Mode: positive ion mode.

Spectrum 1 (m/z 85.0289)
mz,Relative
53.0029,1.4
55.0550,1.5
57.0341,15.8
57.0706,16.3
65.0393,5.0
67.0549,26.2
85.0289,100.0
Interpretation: Ion C4H5O2+, likely [M+H]+ of C4H4O2; structure open. Elutes at 6 s.

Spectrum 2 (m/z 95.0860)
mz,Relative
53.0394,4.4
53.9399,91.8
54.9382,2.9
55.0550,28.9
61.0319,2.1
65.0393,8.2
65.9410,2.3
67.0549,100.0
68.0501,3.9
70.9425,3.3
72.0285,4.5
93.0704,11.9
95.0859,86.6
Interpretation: Ion formula C7H11+; adduct and structure open. This scan alone may not settle the call. Elutes at 13 s.
Candidates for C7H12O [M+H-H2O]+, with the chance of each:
12% 2E,4Z-Heptadien-1-ol, CCC=CC=CCO
88% something else
Annotated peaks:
53.0394 C4H5+ (C3H6 lost)
55.0550 C4H7+ (C3H4 lost)
65.0393 C5H5+ (C2H6 lost)
67.0549 C5H7+ (C2H4 lost)
95.0859 precursor

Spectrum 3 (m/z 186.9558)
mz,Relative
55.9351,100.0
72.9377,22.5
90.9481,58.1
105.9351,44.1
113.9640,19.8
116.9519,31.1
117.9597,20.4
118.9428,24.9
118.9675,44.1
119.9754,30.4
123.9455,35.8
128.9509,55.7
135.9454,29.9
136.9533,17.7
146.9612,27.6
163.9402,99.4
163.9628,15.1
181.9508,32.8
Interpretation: Reads as inorganic or metal-containing ion. Elutes at 14 s.

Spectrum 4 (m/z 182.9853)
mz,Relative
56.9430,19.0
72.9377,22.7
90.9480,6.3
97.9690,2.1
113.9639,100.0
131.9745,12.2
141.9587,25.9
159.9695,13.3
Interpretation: Reads as inorganic or metal-containing ion. Elutes at 15 s.

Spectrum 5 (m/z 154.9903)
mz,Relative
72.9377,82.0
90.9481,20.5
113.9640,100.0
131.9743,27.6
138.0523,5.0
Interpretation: Reads as inorganic or metal-containing ion. Elutes at 15 s.

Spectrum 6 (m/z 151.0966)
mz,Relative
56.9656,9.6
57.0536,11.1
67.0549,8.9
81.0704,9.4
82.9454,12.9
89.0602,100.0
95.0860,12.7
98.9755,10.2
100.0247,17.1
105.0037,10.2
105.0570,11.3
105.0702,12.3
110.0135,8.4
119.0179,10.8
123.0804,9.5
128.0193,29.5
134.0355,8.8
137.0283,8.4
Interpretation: Ion C6H15O4+, likely [M+H]+ of C6H14O4; structure open. Elutes at 21 s.

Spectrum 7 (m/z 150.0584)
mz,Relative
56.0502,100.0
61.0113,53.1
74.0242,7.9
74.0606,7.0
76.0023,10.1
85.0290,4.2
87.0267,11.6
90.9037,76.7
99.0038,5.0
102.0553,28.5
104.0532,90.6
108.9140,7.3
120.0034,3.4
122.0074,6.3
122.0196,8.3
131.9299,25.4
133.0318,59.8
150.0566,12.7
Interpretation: Likely Methionine, CSCCC(N)C(=O)O (C5H11NO2S, [M+H]+). Class: Carboxylic acids and derivatives. Elutes at 22 s.
Candidates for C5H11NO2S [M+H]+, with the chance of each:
84% Methionine, CSCCC(N)C(=O)O
16% something else
Annotated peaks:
56.0502 C3H6N+ (C2H6O2S lost)
61.0113 C2H5S+ (C3H7NO2 lost)
74.0242 C2H4NO2+ (C3H8S lost)
74.0606 C3H8NO+ (C2H4OS lost)
85.0290 C4H5O2+ (CH7NS lost)
87.0267 C4H7S+ (CH5NO2 lost)
102.0553 C4H8NO2+ (CH4S lost)
104.0532 C4H10NS+ (CH2O2 lost)
133.0318 C5H9O2S+ (NH3 lost)

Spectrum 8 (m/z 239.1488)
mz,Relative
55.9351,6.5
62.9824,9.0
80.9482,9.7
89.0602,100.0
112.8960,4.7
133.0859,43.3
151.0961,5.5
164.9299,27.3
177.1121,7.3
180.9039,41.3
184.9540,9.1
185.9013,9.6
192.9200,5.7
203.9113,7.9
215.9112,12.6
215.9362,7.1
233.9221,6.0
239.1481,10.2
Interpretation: Likely pentaethylene glycol, OCCOCCOCCOCCOCCO (C10H22O6, [M+H]+). Elutes at 23 s.
Candidates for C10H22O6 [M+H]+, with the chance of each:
74% pentaethylene glycol, OCCOCCOCCOCCOCCO
26% something else
Annotated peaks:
89.0602 C4H9O2+
133.0859 C6H13O3+
151.0961 C6H15O4+ (C4H8O2 lost)
177.1121 C8H17O4+ (C2H6O2 lost)
239.1481 precursor

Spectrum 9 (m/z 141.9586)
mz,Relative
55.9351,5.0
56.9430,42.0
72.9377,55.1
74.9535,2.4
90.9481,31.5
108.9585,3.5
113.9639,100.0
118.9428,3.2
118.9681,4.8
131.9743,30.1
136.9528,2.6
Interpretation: Reads as inorganic or metal-containing ion. Elutes at 26 s.

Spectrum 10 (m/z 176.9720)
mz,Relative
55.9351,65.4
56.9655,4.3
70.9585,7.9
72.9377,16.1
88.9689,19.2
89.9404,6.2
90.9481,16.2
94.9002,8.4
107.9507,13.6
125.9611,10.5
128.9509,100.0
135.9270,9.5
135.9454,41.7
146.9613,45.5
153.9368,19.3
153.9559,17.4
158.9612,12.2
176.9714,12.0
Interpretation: Reads as inorganic or metal-containing ion. Elutes at 32 s.

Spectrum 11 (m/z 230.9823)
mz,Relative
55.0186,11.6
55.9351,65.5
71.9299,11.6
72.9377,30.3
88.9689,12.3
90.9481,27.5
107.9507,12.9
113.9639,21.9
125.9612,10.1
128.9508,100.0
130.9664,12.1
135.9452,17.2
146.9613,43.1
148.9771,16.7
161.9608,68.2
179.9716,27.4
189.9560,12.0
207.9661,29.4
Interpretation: Reads as inorganic or metal-containing ion. Elutes at 35 s.

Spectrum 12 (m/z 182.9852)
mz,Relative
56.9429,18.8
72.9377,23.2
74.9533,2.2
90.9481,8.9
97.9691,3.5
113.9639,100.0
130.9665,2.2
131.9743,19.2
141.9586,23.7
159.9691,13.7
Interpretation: Reads as inorganic or metal-containing ion. Elutes at 36 s.

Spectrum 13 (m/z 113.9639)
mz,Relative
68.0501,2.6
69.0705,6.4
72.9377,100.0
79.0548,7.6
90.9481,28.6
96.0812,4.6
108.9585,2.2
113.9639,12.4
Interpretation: Reads as iron adduct ion (FeC2H4NO+). Elutes at 38 s.

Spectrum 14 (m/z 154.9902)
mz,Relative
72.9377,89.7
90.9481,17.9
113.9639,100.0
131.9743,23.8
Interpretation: Reads as inorganic or metal-containing ion. Elutes at 38 s.

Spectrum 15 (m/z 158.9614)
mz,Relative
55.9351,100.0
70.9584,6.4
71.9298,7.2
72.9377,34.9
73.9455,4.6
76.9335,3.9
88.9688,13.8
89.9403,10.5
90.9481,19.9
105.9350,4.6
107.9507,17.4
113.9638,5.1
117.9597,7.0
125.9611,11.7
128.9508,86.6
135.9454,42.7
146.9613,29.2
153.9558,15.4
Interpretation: Reads as inorganic or metal-containing ion. Elutes at 38 s.

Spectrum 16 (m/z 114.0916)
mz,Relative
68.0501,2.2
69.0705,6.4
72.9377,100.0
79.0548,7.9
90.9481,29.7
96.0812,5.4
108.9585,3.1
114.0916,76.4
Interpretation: Best ion formula, uncertain: C6H12NO+. Much of the strong signal is not assigned to this ion. Elutes at 39 s.

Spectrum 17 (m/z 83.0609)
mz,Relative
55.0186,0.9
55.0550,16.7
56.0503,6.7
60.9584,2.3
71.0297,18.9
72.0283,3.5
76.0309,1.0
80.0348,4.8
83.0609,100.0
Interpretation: Losses from the precursor: HCN to 56.0503. Low-mass fragments fit 56.0503 C3H6N+, 55.0550 C4H7+. Elutes at 40 s.

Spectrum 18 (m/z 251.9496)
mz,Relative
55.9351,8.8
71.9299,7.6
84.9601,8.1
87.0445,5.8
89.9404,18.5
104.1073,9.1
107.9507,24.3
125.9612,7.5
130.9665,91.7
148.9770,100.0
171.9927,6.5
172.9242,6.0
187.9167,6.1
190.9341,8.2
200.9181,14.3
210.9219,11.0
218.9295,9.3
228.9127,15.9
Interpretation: Reads as inorganic or metal-containing ion. Elutes at 40 s.

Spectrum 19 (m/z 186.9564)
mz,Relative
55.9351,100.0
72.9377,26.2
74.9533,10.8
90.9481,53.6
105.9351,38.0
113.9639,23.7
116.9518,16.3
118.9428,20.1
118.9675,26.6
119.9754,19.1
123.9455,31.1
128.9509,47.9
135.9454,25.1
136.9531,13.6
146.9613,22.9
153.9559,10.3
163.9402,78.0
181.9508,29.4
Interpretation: Reads as inorganic or metal-containing ion. Elutes at 41 s.

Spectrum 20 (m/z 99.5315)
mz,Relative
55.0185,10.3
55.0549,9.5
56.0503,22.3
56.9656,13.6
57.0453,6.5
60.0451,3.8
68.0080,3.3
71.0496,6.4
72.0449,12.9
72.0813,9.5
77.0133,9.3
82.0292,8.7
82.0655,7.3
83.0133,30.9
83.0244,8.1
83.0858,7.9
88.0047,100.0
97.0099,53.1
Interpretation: Not annotated. Elutes at 44 s.

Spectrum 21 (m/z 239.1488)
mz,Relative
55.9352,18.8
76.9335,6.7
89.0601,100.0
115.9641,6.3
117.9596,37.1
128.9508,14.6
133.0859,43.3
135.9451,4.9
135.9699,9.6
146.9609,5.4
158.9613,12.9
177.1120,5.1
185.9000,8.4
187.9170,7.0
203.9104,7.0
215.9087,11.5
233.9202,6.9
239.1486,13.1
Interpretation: Likely pentaethylene glycol, OCCOCCOCCOCCOCCO (C10H22O6, [M+H]+). Elutes at 45 s.
Candidates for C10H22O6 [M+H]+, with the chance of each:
79% pentaethylene glycol, OCCOCCOCCOCCOCCO
21% something else
Annotated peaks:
89.0601 C4H9O2+
133.0859 C6H13O3+
177.1120 C8H17O4+ (C2H6O2 lost)
239.1486 precursor

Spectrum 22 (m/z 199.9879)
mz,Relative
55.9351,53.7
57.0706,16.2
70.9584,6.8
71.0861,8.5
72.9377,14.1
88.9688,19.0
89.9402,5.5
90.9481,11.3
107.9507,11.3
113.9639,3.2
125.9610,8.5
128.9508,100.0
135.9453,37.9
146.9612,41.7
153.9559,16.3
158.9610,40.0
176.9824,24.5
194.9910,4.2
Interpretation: Reads as inorganic or metal-containing ion. Elutes at 45 s.

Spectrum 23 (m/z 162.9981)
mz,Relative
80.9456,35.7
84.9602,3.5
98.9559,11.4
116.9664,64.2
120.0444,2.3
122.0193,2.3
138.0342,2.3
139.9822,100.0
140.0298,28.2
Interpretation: Reads as inorganic or metal-containing ion. This scan alone may not settle the call. Elutes at 45 s.

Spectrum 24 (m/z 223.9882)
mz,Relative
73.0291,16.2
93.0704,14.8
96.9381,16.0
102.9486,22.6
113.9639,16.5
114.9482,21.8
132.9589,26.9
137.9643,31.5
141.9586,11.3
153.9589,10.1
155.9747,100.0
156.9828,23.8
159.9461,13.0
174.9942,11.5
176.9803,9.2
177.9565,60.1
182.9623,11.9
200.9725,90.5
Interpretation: Reads as inorganic or metal-containing ion. Elutes at 45 s.

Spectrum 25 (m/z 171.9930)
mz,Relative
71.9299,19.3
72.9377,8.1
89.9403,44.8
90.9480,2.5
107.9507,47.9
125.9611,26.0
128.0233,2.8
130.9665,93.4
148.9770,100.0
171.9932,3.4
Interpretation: Reads as inorganic or metal-containing ion. Elutes at 46 s.

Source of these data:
Instrument: Q Exactive
Run type: pooled QC
Method: polar C18, positive mode, Q Exactive
Dataset: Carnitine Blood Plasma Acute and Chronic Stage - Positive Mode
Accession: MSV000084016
